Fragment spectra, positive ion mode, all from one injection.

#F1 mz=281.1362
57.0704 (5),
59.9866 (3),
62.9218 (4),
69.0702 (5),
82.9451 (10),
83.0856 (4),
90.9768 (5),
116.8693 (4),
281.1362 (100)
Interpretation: Ion formula probably C13H22NaO5+. This ion alone may not settle the call. tR 3.6 min.

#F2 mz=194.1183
58.0656 (15) <C3H8N+>,
71.0495 (1),
71.9521 (7),
79.0543 (1),
81.0700 (2) <C6H9+>,
89.0598 (2),
91.0542 (2) <C7H7+>,
93.0700 (3) <C7H9+>,
95.0492 (17) <C6H7O+ (loss of C5H9NO)>,
97.0649 (3) <C6H9O+ (loss of C5H7NO)>,
99.0441 (1),
107.0493 (2) <C7H7O+ (loss of C4H9NO)>,
107.0856 (2),
109.9589 (1),
111.0806 (2) <C7H11O+ (loss of C4H5NO)>,
112.9787 (1),
113.9640 (3),
117.0702 (1),
119.0859 (10) <C9H11+ (loss of C2H5NO2)>,
125.9644 (1),
130.0173 (2),
130.9894 (3),
131.0858 (1),
131.9746 (2),
133.1016 (2) <C10H13+ (loss of CH3NO2)>,
135.0445 (50) <C8H7O2+ (loss of C3H9N)>,
135.1171 (5) <C10H15+ (loss of CHNO2)>,
136.0479 (4),
137.0966 (12) <C9H13O+ (loss of C2H3NO)>,
149.0600 (2),
149.1326 (2),
149.9618 (2),
159.1169 (2),
172.9780 (2),
177.1277 (5),
194.1182 (100) <C11H16NO2+ precursor>
Interpretation: [M]+ of C11H16NO2; best candidate, uncertain: (4-carboxyphenyl)methyl-trimethylazanium, C[N+](C)(C)Cc1ccc(C(=O)O)cc1. Estimated probability 0.65. tR 3.5 min.
Structure candidates for C11H16NO2 [M]+, most likely first: (4-carboxyphenyl)methyl-trimethylazanium, C[N+](C)(C)Cc1ccc(C(=O)O)cc1, p=65% | none of these, p=35%

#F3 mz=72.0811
53.0391 (2),
55.0184 (2),
55.0548 (65) <C4H7+ (loss of NH3)>,
56.0500 (3) <C3H6N+ (loss of CH4)>,
56.0581 (2),
57.0578 (16),
72.0811 (100) <C4H10N+ precursor>
Interpretation: Ion formula probably C4H10N+. Estimated probability 0.87. tR 3.6 min.

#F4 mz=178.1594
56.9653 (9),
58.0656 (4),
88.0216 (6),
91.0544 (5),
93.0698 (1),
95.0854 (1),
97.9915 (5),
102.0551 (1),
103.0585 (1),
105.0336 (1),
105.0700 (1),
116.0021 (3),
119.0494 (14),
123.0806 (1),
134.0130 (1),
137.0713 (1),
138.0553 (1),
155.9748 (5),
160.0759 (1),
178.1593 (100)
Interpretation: Ion formula probably C12H20N+. tR 3.5 min.

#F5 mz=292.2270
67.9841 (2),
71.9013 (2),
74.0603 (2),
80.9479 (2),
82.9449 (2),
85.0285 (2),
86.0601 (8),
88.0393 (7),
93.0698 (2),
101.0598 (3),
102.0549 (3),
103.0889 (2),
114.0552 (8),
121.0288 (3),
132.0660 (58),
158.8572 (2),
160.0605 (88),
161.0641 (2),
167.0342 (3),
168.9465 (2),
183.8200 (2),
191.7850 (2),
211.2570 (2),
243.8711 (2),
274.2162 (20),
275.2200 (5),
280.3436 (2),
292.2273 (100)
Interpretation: Ion formula probably C18H30NO2+. Much of the strong signal is not assigned to this ion. tR 3.6 min.

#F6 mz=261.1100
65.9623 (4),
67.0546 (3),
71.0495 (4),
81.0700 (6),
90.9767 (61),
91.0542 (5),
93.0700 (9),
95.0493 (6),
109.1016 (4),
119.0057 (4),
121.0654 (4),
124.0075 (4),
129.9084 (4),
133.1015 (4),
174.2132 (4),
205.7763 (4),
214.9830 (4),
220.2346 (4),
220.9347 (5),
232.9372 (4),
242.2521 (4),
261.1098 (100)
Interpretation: Ion formula C13H18NaO4+; adduct and structure open. This ion alone may not settle the call. tR 3.6 min.

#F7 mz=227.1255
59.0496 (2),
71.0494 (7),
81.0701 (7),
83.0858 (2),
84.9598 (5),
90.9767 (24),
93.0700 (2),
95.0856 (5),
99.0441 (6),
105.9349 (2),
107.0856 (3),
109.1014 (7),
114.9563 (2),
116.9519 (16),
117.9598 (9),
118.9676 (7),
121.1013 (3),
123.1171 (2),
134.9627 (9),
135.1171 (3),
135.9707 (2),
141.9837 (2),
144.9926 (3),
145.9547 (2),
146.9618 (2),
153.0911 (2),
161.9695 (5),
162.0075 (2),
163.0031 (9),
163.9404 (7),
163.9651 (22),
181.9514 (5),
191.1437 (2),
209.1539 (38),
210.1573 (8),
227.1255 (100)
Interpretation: Ion formula probably C10H20NaO4+. Much of the strong signal is not assigned to this ion. tR 3.5 min.

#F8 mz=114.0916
55.0183 (1),
55.0547 (5) <C4H7+ (loss of C2H5NO)>,
56.0499 (2),
57.0704 (2),
58.0656 (6) <C3H8N+ (loss of C3H4O)>,
59.0496 (4) <C3H7O+ (loss of C3H5N)>,
59.0608 (5),
67.0294 (2),
68.0498 (10) <C4H6N+ (loss of C2H6O)>,
69.0338 (5) <C4H5O+ (loss of C2H7N)>,
69.0702 (11) <C5H9+ (loss of CH3NO)>,
70.0654 (12) <C4H8N+ (loss of C2H4O)>,
71.0294 (55),
72.0282 (6),
72.0446 (2),
72.0810 (15) <C4H10N+ (loss of C2H2O)>,
72.9374 (7),
73.0398 (2),
73.0651 (10) <C4H9O+ (loss of C2H3N)>,
73.0763 (6),
74.0602 (4) <C3H8NO+ (loss of C3H4)>,
79.0544 (2) <C6H7+ (loss of H2O + NH3)>,
80.0346 (10),
83.0377 (2),
86.0601 (12) <C4H8NO+ (loss of C2H4)>,
87.0441 (3),
87.0917 (5),
88.0394 (2),
96.0445 (2),
96.0808 (21) <C6H10N+ (loss of H2O)>,
97.0285 (3),
97.0649 (7) <C6H9O+ (loss of NH3)>,
97.0843 (4),
98.0601 (5) <C5H8NO+ (loss of CH4)>,
100.0244 (4),
114.0916 (100) <C6H12NO+ precursor>
Interpretation: C6H12NO+; most likely C6H11NO as [M+H]+. No structure assigned. Estimated probability 0.76. tR 3.5 min.

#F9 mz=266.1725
95.0857 (7) <C7H11+>,
119.0858 (4) <C9H11+>,
119.9365 (3),
125.0216 (5) <C4H6NaO3+>,
139.9692 (3),
165.0896 (6) <C8H14NaO2+>,
179.1046 (4) <C9H16NaO2+ (loss of C4H9NO)>,
191.0118 (4),
220.9066 (4),
221.1155 (4) <C11H18NaO3+ (loss of C2H7N)>,
266.1726 (100) <C13H25NNaO3+ precursor>
Interpretation: Ion formula probably C13H25NNaO3+. This scan alone may not settle the call. Estimated probability 0.74. tR 3.7 min.

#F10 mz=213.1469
57.0703 (2) <C4H9+>,
58.0656 (3),
67.0546 (7) <C5H7+>,
69.0702 (6) <C5H9+>,
71.0495 (8) <C4H7O+>,
81.0700 (14) <C6H9+>,
83.0857 (6) <C6H11+>,
84.9598 (8),
85.0649 (6) <C5H9O+>,
85.1013 (3) <C6H13+>,
88.0758 (18),
93.0699 (3) <C7H9+>,
95.0492 (8),
95.0856 (38) <C7H11+>,
97.0649 (7) <C6H9O+>,
99.0805 (3) <C6H11O+>,
109.1014 (9) <C8H13+>,
111.0807 (3) <C7H11O+>,
113.0963 (9) <C7H13O+>,
119.0858 (7),
121.1013 (8) <C9H13+ (loss of CH9NaO3)>,
131.9301 (3),
135.1171 (6) <C10H15+ (loss of H7NaO3)>,
137.0965 (3),
141.0010 (17),
143.9972 (3),
149.9405 (8),
153.1275 (6) <C10H17O+ (loss of H5NaO2)>,
158.0270 (7),
159.1165 (3),
161.1326 (19),
172.9775 (6),
177.1277 (9),
179.1434 (6),
195.1384 (6),
213.1466 (100) <C10H22NaO3+ precursor>
Interpretation: Ion formula probably C10H22NaO3+. This ion alone may not settle the call. Estimated probability 0.58. tR 3.6 min.

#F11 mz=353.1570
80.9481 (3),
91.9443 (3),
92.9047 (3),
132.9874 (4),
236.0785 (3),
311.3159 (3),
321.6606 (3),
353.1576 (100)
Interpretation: Ion formula probably C16H26NaO7+. This ion alone may not settle the call. tR 3.6 min.

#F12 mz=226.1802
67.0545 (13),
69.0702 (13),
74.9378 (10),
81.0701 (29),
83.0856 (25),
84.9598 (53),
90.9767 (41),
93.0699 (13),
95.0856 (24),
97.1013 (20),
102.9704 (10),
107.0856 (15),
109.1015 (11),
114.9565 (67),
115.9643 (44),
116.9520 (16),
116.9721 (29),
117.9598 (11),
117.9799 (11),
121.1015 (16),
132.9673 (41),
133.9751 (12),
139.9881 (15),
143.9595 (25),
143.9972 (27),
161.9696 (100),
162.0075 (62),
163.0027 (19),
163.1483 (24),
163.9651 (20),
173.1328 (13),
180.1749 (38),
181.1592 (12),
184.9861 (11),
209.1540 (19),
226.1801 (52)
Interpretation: Ion formula C13H24NO2+; adduct and structure open. This scan alone may not settle the call. Much of the strong signal is not assigned to this ion. tR 3.7 min.

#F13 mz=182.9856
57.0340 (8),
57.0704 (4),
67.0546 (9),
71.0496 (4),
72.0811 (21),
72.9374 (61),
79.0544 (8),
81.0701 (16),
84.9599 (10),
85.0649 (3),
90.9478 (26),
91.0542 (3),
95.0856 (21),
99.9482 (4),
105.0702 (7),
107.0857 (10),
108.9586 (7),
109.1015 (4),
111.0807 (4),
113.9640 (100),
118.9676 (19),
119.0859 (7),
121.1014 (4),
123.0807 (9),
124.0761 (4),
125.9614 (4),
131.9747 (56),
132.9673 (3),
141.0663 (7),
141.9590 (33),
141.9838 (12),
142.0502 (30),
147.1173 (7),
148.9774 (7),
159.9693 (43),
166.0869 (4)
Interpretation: Reads as inorganic or metal-containing ion. Estimated probability 0.80. tR 3.6 min.

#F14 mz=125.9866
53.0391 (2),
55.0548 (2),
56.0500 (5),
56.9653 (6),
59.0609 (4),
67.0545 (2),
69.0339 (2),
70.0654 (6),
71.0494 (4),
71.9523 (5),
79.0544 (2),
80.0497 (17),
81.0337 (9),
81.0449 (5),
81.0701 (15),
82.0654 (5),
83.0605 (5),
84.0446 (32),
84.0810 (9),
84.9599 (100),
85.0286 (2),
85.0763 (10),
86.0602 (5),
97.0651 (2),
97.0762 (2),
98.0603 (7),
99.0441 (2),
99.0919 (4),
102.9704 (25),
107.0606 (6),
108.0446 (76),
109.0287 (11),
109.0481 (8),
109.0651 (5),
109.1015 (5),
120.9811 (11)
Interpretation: No confident formula. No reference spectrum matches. tR 3.6 min.

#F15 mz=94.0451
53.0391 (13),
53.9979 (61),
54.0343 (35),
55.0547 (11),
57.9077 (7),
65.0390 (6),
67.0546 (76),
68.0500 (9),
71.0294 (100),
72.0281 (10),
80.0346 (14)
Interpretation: No confident formula. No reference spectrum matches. tR 3.5 min.

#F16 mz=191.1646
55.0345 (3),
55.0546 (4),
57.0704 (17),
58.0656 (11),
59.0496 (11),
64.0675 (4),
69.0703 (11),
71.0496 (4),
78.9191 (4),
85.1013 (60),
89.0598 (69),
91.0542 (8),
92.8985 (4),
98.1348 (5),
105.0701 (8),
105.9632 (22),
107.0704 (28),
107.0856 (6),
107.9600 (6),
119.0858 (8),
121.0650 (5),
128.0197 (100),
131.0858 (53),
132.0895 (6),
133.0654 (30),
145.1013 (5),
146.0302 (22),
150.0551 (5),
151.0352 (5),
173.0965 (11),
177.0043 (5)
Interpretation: C10H23O3+; most likely C10H22O3 as [M+H]+. No structure assigned. Much of the strong signal is not assigned to this ion. tR 3.7 min.

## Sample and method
Species: Mus musculus
Acquired on: Q Exactive
Study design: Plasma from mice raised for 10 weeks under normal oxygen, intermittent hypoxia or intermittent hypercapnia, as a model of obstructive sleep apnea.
Run details: time: 10 weeks; material: blood plasma
Data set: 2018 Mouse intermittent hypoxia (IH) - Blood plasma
Tags: intermittent hypoxia, Blood plasma
